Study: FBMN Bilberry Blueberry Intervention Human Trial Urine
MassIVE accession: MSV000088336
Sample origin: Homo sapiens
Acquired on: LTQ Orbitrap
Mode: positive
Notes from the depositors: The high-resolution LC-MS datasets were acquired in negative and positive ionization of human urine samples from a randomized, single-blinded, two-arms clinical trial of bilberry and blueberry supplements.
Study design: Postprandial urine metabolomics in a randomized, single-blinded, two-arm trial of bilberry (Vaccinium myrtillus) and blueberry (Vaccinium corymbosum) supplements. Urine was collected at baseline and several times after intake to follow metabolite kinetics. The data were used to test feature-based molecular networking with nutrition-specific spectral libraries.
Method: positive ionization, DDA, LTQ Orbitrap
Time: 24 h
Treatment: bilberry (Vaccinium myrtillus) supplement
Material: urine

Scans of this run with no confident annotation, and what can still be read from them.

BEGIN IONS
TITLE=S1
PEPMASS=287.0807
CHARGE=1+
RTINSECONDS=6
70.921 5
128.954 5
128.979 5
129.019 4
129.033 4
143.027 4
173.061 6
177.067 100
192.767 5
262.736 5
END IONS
Best ion formula, uncertain: C9H21O6P2+. A better scan would help confirm this.
Assigned peaks: m/z 177.067 C7H14O3P+
Ranked candidates for C9H20O6P2 [M+H]+: CCC1(COP(C)(=O)OC)COP(C)(=O)OC1: 0.24; something else: 0.76

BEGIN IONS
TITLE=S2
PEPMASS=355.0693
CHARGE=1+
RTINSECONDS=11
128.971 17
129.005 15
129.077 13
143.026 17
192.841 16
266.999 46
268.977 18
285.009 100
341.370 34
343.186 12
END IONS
Likely siloxane background ion. A better scan would help confirm this.

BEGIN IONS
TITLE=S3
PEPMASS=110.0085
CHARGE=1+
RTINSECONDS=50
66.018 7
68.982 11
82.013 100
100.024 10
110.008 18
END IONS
Probably not a sample metabolite as such: magnesium adduct ion, MgC3H4NO2+.

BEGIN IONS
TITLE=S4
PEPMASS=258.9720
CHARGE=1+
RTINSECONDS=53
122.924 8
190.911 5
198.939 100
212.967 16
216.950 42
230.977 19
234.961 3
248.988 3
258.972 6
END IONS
Likely inorganic or metal-containing ion.

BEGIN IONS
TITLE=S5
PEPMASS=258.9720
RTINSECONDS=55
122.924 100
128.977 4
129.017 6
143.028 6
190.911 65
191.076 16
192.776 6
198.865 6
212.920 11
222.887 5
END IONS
Likely inorganic or metal-containing ion.

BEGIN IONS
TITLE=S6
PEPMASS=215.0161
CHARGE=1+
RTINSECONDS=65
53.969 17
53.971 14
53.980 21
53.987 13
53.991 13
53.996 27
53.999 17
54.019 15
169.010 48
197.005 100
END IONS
Likely formula C6H8O7 ([M+Na]+, ion C6H8NaO7+). Much of the strong signal is not assigned to this ion.

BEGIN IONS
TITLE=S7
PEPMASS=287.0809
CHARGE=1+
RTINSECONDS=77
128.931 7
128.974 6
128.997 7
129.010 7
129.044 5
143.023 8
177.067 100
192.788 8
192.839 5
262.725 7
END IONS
Best ion formula, uncertain: C9H21O6P2+. A better scan would help confirm this.
Assigned peaks: m/z 177.067 C7H14O3P+; m/z 128.974 C4H2O3P+
Ranked candidates for C9H20O6P2 [M+H]+: CCC1(COP(C)(=O)OC)COP(C)(=O)OC1: 0.29; something else: 0.71

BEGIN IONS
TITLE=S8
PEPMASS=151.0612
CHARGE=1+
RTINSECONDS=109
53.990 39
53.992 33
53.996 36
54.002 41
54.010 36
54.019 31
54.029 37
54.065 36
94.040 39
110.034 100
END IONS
Composition C6H7N4O+; not identified further. Much of the strong signal is not assigned to this ion.
